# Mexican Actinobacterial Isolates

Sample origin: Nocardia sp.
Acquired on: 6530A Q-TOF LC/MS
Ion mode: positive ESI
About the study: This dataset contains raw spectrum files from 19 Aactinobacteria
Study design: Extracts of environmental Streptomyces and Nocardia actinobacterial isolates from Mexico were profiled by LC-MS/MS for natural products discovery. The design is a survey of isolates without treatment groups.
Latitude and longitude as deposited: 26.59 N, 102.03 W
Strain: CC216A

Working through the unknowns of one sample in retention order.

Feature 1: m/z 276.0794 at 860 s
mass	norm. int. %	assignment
145.007	5.5	C4H5N2O2S+
145.078	4.1
156.064	9.4
171.053	9.9	C10H7N2O+
175.172	4.1
182.063	9.6	C9H12NOS+
198.059	5.1	C9H12NO2S+
212.102	6.2
217.039	5.2
231.061	5.1	C12H11N2OS+
232.036	4.2
244.054	100.0	C12H10N3OS+
258.066	27.2	C13H12N3OS+
276.079	87.3	C13H14N3O2S+ precursor
Annotation?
Likely Collismycin A, COc1cc(-c2ccccn2)nc(C=NO)c1SC (C13H13N3O2S, [M+H]+). (p = 0.81).
Possible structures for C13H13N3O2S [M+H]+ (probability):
  81% Collismycin A, COc1cc(-c2ccccn2)nc(C=NO)c1SC
  19% other

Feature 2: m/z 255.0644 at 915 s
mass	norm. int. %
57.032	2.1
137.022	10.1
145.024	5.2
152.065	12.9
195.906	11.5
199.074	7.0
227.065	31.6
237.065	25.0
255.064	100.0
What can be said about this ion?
Likely formula C15H10O4 ([M+H]+, ion C15H11O4+).

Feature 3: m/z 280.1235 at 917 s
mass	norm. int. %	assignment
196.064	100.0	C7H10N5S+
208.060	11.5
219.854	14.3
235.101	24.5	C11H15N4S+
263.937	3.6
What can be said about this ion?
Likely formula C12H17N5OS ([M+H]+, ion C12H18N5OS+). This scan alone may not settle the call. (p = 0.75).
Possible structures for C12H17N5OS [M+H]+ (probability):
  14% CSc1nc(NCC=C(C)CO)c2c(ncn2C)n1
  4% CSc1nc(NCC=C(C)CO)c2ncn(C)c2n1 (in silico)
  3% CSc1nc(N(C)CC=C(C)CO)c2[nH]cnc2n1 (in silico)
  79% other

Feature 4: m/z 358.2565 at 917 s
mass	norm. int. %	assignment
101.022	47.4	C4H5O3+
187.023	13.6
187.151	4.9
201.105	10.3
218.129	14.2
258.170	100.0	C13H24NO4+
What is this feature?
Best ion formula, uncertain: C19H36NO5+. This scan alone may not settle the call. (p = 0.58).
Possible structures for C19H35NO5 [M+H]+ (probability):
  25% CCC(CC)(C(=O)OC)C(=O)OCCN1C(C)(C)CC(O)CC1(C)C
  75% other

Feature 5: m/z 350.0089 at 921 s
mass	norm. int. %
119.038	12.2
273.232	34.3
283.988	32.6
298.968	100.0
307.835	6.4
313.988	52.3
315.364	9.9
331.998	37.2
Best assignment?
Mass differences fit H2O to 331.998, 2 H2O to 313.988. Ranked ion formulas (unconfirmed): C15H10Cl2N3O3+ 0.24. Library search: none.

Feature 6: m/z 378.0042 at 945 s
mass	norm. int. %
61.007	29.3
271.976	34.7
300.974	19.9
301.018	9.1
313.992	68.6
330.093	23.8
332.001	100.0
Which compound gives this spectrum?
Mass differences fit CH2O2 to 332.001. Ranked ion formulas (unconfirmed): C14H8N3O8S+ 0.42. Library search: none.

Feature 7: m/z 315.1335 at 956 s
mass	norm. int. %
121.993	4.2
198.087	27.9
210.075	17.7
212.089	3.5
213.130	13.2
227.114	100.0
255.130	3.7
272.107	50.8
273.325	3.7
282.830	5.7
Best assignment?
Best ion formula, uncertain: C17H19N2O4+. This scan alone may not settle the call.

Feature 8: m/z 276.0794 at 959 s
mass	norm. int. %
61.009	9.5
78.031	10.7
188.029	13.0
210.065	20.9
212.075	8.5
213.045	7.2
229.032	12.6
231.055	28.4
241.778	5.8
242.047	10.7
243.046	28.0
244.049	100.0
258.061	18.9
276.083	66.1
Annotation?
Best ion formula, uncertain: C13H14N3O2S+. Some main peaks are unassigned, so the spectrum may be mixed.

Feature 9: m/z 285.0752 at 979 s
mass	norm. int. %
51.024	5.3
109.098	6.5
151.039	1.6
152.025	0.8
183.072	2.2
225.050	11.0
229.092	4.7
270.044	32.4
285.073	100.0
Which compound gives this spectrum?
Best ion formula, uncertain: C16H13O5+. This scan alone may not settle the call.

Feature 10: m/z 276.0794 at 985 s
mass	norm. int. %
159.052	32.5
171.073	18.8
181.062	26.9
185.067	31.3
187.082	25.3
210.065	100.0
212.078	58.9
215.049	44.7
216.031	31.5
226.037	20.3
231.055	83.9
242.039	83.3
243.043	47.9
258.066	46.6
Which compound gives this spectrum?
Best ion formula, uncertain: C13H14N3O2S+. This scan alone may not settle the call. Some main peaks are unassigned, so the spectrum may be mixed.

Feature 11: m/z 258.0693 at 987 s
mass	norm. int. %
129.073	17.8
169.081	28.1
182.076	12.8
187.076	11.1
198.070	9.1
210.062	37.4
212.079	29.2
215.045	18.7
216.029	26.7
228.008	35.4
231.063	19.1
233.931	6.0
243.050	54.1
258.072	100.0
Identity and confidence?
Best ion formula, uncertain: C13H12N3OS+. This scan alone may not settle the call. Some main peaks are unassigned, so the spectrum may be mixed.

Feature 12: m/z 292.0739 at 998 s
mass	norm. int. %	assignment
83.049	86.9	C5H7O+
187.023	60.3	C11H7OS+
211.994	4.6
212.981	10.1
215.021	10.8
219.219	4.5
229.097	52.4	C13H13N2O2+
260.047	100.0	C12H10N3O2S+
275.917	20.6
277.039	38.8
277.139	9.8
Identity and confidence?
Tentatively Pyrisulfoxin A, COc1cc(-c2ccccn2)nc(C=NO)c1[S+](C)[O-] (C13H13N3O3S, [M+H]+). This scan alone may not settle the call. (p = 0.54).
Possible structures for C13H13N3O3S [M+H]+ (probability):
  54% Pyrisulfoxin A, COc1cc(-c2ccccn2)nc(C=NO)c1[S+](C)[O-]
  4% COSc1c(OC)cc(-c2ccccn2)nc1C=NO
  42% other

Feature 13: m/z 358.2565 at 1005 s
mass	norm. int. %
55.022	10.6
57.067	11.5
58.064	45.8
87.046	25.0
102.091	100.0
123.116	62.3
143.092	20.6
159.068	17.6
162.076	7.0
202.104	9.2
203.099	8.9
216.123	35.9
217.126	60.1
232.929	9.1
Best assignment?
Small ions: 87.046 C4H7O2+, 58.064 C3H8N+. No confident formula. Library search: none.

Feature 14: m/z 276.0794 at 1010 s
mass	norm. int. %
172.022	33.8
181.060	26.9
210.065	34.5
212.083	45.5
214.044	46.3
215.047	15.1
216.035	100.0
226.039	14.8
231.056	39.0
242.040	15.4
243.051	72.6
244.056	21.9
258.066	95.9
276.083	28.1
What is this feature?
The ion is C13H14N3O2S+. This scan alone may not settle the call.

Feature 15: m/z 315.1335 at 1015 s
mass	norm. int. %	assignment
123.119	35.2
185.105	13.9	C12H13N2+
199.112	17.1	C14H15O+
200.107	45.9	C13H14NO+
211.075	19.0	C14H11O2+
227.126	97.6
240.092	27.2
253.970	12.8
254.107	7.4
255.110	100.0	C15H15N2O2+
270.117	23.1
297.077	4.4
Identity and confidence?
[M+H]+ of C17H18N2O4; a weak lead is DMCM, CCc1c(C(=O)OC)ncc2[nH]c3cc(OC)c(OC)cc3c12 or something close to it. (p = 0.63).
Possible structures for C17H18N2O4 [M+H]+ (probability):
  36% DMCM, CCc1c(C(=O)OC)ncc2[nH]c3cc(OC)c(OC)cc3c12
  64% other

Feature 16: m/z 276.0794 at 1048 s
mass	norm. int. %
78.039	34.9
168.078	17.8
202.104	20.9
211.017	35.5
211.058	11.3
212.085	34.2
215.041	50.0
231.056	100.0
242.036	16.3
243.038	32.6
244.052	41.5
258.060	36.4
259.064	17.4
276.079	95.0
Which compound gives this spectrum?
The ion is C13H14N3O2S+. This scan alone may not settle the call.

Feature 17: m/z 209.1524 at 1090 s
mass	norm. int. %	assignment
55.056	58.6
69.071	55.7	C5H9+
79.052	77.8	C6H7+
81.065	15.6
83.053	20.7
83.094	60.3
93.069	100.0	C7H9+
107.047	57.8	C7H7O+
121.066	55.0	C8H9O+
123.121	20.8
137.090	56.4
148.088	15.0
149.092	23.5
191.152	34.6
Annotation?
The ion is C13H21O2+. This scan alone may not settle the call. (p = 0.97)

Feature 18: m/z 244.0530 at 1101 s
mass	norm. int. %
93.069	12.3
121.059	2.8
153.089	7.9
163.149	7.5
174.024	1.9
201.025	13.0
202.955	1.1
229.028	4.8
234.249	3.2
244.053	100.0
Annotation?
Best ion formula, uncertain: C12H10N3OS+. May be an in-source fragment.

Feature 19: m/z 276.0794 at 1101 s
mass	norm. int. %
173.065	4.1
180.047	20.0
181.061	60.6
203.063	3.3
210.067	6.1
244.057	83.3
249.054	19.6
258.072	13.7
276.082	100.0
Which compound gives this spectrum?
Best ion formula, uncertain: C13H14N3O2S+.

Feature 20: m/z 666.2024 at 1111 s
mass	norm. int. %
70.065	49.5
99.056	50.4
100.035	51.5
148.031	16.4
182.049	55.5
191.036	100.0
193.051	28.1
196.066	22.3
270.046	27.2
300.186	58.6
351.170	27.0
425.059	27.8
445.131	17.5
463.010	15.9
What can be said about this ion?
Small ions: 99.056 C4H7N2O+, 70.065 C4H8N+. No confident formula. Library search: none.

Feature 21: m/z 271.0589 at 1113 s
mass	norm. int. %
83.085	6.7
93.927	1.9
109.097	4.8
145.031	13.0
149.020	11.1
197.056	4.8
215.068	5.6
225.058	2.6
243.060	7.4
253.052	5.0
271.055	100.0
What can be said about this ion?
Mass differences fit C2H2O3 to 197.056. Small ions: 83.085 C6H11+. No confident formula. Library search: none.

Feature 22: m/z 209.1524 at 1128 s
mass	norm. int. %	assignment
55.053	73.2	C4H7+
68.994	45.2
69.070	68.1	C5H9+
93.066	62.0
95.085	43.0	C7H11+
107.084	97.9	C8H11+
109.063	47.1	C7H9O+
117.068	18.4
121.066	38.4	C8H9O+
121.090	25.0
123.117	100.0	C9H15+
135.086	100.0
173.125	50.3
191.138	45.8
Which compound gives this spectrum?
Best ion formula, uncertain: C13H21O2+. (p = 0.64)

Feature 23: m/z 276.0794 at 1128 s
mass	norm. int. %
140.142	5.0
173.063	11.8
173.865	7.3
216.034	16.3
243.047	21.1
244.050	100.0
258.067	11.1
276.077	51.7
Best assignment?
The ion is C13H14N3O2S+. This scan alone may not settle the call.

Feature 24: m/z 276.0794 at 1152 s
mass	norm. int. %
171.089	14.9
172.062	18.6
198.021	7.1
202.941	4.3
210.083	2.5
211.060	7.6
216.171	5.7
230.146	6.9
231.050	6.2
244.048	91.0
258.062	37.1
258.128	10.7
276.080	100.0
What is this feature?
Best ion formula, uncertain: C13H14N3O2S+. This scan alone may not settle the call. Some main peaks are unassigned, so the spectrum may be mixed.

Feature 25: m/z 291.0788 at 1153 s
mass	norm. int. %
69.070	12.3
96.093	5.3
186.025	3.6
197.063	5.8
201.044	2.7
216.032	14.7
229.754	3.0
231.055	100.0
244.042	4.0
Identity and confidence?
Mass differences fit C2H4O2 to 231.055. Small ions: 69.070 C5H9+. No confident formula. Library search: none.

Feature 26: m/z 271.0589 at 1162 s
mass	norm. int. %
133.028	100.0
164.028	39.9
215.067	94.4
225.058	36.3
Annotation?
Best ion formula, uncertain: C15H11O5+.

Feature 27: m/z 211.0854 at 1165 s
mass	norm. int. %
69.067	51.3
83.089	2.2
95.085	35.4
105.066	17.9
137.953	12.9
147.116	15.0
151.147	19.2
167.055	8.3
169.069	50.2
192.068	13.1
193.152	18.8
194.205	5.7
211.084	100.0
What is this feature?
Best ion formula, uncertain: C13H11N2O+. This scan alone may not settle the call. Some main peaks are unassigned, so the spectrum may be mixed.

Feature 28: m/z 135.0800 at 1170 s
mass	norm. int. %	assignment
105.071	100.0	C8H9+
107.082	56.1
114.952	9.9
135.077	46.9
Which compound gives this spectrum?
Likely formula C9H10O ([M+H]+, ion C9H11O+). (p = 0.81).
Possible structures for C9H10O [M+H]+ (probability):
  28% 7-ethylidenecyclohepta-2,5-dien-1-one, CC=C1C=CCC=CC1=O
  7% 2-cyclopenta-1,3-dien-1-ylbut-2-enal, CC=C(C=O)C1=CC=CC1
  5% 2-[(1E)-3-methylbuta-1,3-dienyl]furan, C=C(C)C=Cc1ccco1
  60% other

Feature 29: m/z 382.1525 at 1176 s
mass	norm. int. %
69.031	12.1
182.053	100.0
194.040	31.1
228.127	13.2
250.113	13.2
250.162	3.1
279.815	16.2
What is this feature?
Best ion formula, uncertain: C16H24N5O4S+. This scan alone may not settle the call. Some main peaks are unassigned, so the spectrum may be mixed.
